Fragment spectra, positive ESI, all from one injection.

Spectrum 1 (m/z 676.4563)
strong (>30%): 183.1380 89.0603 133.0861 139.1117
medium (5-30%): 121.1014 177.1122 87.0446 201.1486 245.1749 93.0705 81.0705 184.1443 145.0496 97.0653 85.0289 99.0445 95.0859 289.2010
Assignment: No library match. Formula: undetermined. Small ions: 121.1014 C9H13+, 99.0445 C5H7O2+, 97.0653 C6H9O+, 95.0859 C7H11+, 93.0705 C7H9+, 89.0603 C4H9O2+, 87.0446 C4H7O2+, 85.0289 C4H5O2+, 81.0705 C6H9+. It comes off at 221 s.

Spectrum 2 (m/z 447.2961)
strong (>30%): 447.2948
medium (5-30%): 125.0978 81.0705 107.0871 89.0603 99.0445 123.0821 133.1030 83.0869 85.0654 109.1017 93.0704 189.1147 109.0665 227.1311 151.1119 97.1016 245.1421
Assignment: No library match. Formula: undetermined. Small ions: 109.1017 C8H13+, 99.0445 C5H7O2+, 97.1016 C7H13+, 93.0704 C7H9+, 89.0603 C4H9O2+, 85.0654 C5H9O+, 81.0705 C6H9+. It comes off at 221 s.

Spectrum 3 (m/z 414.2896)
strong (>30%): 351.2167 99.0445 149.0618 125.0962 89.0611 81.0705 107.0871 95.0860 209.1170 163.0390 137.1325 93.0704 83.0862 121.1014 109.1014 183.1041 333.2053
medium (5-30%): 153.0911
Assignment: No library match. Formula: undetermined. Small ions: 137.1325 C10H17+, 121.1014 C9H13+, 109.1014 C8H13+, 99.0445 C5H7O2+, 95.0860 C7H11+, 93.0704 C7H9+, 83.0862 C6H11+, 81.0705 C6H9+. It comes off at 222 s.

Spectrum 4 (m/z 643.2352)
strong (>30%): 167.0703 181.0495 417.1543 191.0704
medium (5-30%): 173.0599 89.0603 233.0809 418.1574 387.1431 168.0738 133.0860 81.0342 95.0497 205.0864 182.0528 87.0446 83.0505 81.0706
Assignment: C33H39O13+; most likely C33H38O13 as [M+H]+. No structure assigned. Estimated probability 0.88. It comes off at 222 s.
Fragment ions: m/z 81.0342 C5H5O+; m/z 81.0706 C6H9+; m/z 87.0446 C4H7O2+; m/z 89.0603 C4H9O2+; m/z 95.0497 C6H7O+; m/z 167.0703 C9H11O3+; m/z 173.0599 C11H9O2+; m/z 181.0495 C9H9O4+; m/z 191.0704 C11H11O3+; m/z 205.0864 C12H13O3+; m/z 233.0809 C13H13O4+; m/z 387.1431 C21H23O7+; m/z 417.1543 C22H25O8+

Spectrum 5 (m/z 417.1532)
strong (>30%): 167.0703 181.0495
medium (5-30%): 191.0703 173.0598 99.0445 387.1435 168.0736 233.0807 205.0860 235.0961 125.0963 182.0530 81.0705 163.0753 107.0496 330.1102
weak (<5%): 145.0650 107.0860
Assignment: C22H25O8+; most likely C22H24O8 as [M+H]+. No structure assigned. Estimated probability 0.80. It comes off at 222 s.
Fragment ions: m/z 81.0705 C6H9+; m/z 99.0445 C5H7O2+; m/z 107.0496 C7H7O+; m/z 107.0860 C8H11+; m/z 145.0650 C10H9O+; m/z 163.0753 C10H11O2+; m/z 167.0703 C9H11O3+; m/z 173.0598 C11H9O2+; m/z 181.0495 C9H9O4+; m/z 191.0703 C11H11O3+; m/z 205.0860 C12H13O3+; m/z 233.0807 C13H13O4+; m/z 235.0961 C13H15O4+; m/z 387.1435 C21H23O7+
Structure candidates, most likely first: COc1cc(C2OCC3C(c4cc(OC)c5c(c4)OCO5)OCC23)cc(OC)c1O as [M+H]+ (7%); COc1cc(C2OCC3C(c4cc(OC)c(O)c(OC)c4)OCC23)cc(C=O)c1O as [M+H]+ (4%); Ciwujiatone, COc1cc(C(=O)C2COC(c3cc(OC)c(O)c(OC)c3)C2CO)cc(OC)c1O as [M+H-H2O]+ (4%); 1-Acetoxypinoresinol, COc1cc(C2OCC3(OC(C)=O)C(c4ccc(O)c(OC)c4)OCC23)ccc1O as [M+H]+ (4%); other (81%)

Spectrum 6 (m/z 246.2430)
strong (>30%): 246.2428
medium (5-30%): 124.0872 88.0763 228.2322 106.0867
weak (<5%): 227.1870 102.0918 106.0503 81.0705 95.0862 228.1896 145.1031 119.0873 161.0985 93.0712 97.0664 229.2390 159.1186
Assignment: The ion is C14H32NO2+. Estimated probability 0.97. It comes off at 223 s.
Fragment ions: m/z 81.0705 C6H9+; m/z 95.0862 C7H11+; m/z 228.2322 C14H30NO+; m/z 246.2428 C14H32NO2+ (precursor)

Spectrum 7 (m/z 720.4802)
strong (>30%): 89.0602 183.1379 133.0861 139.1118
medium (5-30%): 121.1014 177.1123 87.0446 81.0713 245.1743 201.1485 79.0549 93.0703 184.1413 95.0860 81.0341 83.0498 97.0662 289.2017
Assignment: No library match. Tentative formulas, best first: C37H71NO10P+ (score 0.53, explains 88%). If C37H71NO10P+: main product ions: 289.2017 C15H29O5+, 245.1743 C13H25O4+, 201.1485 C11H21O3+, 183.1379 C11H19O2+, 139.1118 C9H15O+, 121.1014 C9H13+, 95.0860 C7H11+, 93.0703 C7H9+, 87.0446 C4H7O2+, 83.0498 C5H7O+, 81.0341 C5H5O+, 79.0549 C6H7+. It comes off at 223 s.

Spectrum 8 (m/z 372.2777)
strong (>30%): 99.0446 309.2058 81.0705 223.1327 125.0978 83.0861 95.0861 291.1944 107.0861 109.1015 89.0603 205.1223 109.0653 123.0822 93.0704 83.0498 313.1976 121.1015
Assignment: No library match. Formula: undetermined. Small ions: 121.1015 C9H13+, 109.1015 C8H13+, 109.0653 C7H9O+, 107.0861 C8H11+, 99.0446 C5H7O2+, 95.0861 C7H11+, 93.0704 C7H9+, 89.0603 C4H9O2+, 83.0861 C6H11+, 83.0498 C5H7O+, 81.0705 C6H9+. It comes off at 223 s.

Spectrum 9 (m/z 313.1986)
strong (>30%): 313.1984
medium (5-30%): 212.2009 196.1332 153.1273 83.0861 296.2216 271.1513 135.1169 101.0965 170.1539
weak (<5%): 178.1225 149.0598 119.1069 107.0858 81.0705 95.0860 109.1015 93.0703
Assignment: Best ion formula, uncertain: C15H30NaO5+. Another ion of the same compound would help confirm this. Estimated probability 0.67. It comes off at 223 s.
Fragment ions: m/z 81.0705 C6H9+; m/z 83.0861 C6H11+; m/z 93.0703 C7H9+; m/z 95.0860 C7H11+; m/z 101.0965 C6H13O+; m/z 107.0858 C8H11+; m/z 109.1015 C8H13+; m/z 119.1069 C6H15O2+; m/z 135.1169 C10H15+; m/z 153.1273 C10H17O+; m/z 271.1513 C12H24NaO5+; m/z 313.1984 C15H30NaO5+ (precursor)

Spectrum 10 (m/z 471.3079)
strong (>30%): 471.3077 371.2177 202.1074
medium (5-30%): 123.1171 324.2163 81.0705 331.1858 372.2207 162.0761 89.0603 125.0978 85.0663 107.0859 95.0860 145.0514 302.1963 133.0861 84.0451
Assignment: Best ion formula, uncertain: C24H43N2O7+. A better scan would help confirm this. Estimated probability 0.74. It comes off at 224 s.
Fragment ions: m/z 81.0705 C6H9+; m/z 84.0451 C4H6NO+; m/z 95.0860 C7H11+; m/z 107.0859 C8H11+; m/z 123.1171 C9H15+; m/z 162.0761 C6H12NO4+; m/z 202.1074 C9H16NO4+; m/z 302.1963 C15H28NO5+; m/z 324.2163 C18H30NO4+; m/z 331.1858 C15H27N2O6+; m/z 371.2177 C18H31N2O6+; m/z 471.3077 C24H43N2O7+ (precursor)

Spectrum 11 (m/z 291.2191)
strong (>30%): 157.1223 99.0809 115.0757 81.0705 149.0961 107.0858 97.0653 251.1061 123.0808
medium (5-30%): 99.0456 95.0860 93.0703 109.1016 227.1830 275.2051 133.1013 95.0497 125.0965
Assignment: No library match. Formula: undetermined. Small ions: 99.0809 C6H11O+, 81.0705 C6H9+. It comes off at 224 s.

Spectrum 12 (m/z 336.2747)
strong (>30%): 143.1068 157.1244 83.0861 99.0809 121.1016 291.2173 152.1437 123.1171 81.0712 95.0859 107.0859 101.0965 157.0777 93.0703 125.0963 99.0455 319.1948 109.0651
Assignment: Best ion formula, uncertain: C17H38NO5+. This spectrum alone may not be enough to confirm it. Estimated probability 0.56. It comes off at 225 s.
Fragment ions: m/z 83.0861 C6H11+; m/z 93.0703 C7H9+; m/z 95.0859 C7H11+; m/z 99.0809 C6H11O+; m/z 101.0965 C6H13O+; m/z 107.0859 C8H11+; m/z 109.0651 C7H9O+; m/z 121.1016 C9H13+; m/z 123.1171 C9H15+; m/z 143.1068 C8H15O2+; m/z 152.1437 C10H18N+; m/z 291.2173 C15H31O5+

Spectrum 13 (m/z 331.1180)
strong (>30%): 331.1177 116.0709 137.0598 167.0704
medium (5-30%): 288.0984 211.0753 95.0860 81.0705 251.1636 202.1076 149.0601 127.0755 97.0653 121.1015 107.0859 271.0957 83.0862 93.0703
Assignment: Best ion formula, uncertain: C18H19O6+. A better scan would help confirm this. Estimated probability 0.89. It comes off at 225 s.
Fragment ions: m/z 81.0705 C6H9+; m/z 83.0862 C6H11+; m/z 93.0703 C7H9+; m/z 95.0860 C7H11+; m/z 97.0653 C6H9O+; m/z 107.0859 C8H11+; m/z 121.1015 C9H13+; m/z 127.0755 C7H11O2+; m/z 137.0598 C8H9O2+; m/z 149.0601 C9H9O2+; m/z 167.0704 C9H11O3+; m/z 211.0753 C14H11O2+; m/z 271.0957 C16H15O4+; m/z 288.0984 C16H16O5+•; m/z 331.1177 C18H19O6+ (precursor)

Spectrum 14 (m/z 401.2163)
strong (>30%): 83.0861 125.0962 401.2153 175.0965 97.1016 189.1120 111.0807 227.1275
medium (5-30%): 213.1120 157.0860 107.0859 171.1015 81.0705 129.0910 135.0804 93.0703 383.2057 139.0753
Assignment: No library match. Tentative formulas, best first: C20H33O8+ (score 0.89, explains 100%). If right, neutral C20H32O8, [M+H]+. If C20H33O8+: fragments: 383.2057 C20H31O7+, 227.1275 C12H19O4+, 213.1120 C11H17O4+, 189.1120 C9H17O4+, 175.0965 C8H15O4+, 171.1015 C9H15O3+, 157.0860 C8H13O3+, 139.0753 C8H11O2+, 129.0910 C7H13O2+, 111.0807 C7H11O+, 107.0859 C8H11+, 97.1016 C7H13+, 93.0703 C7H9+, 83.0861 C6H11+, 81.0705 C6H9+. It comes off at 226 s.

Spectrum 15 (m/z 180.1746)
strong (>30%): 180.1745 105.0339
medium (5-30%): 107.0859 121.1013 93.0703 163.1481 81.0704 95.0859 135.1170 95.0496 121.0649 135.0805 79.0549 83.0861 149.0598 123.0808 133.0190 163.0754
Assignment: The ion is C12H22N+. May be an in-source fragment. Estimated probability 1.00. It comes off at 226 s.
Fragment ions: m/z 79.0549 C6H7+; m/z 81.0704 C6H9+; m/z 83.0861 C6H11+; m/z 93.0703 C7H9+; m/z 95.0859 C7H11+; m/z 107.0859 C8H11+; m/z 121.1013 C9H13+; m/z 135.1170 C10H15+; m/z 163.1481 C12H19+; m/z 180.1745 C12H22N+ (precursor)

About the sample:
Source given for the study: environmental samples
Instrument: Q Exactive
Study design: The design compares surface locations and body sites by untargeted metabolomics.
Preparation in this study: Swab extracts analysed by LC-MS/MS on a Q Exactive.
Area: back
Material: car surface swab
Study: MS Human habitat Group 3
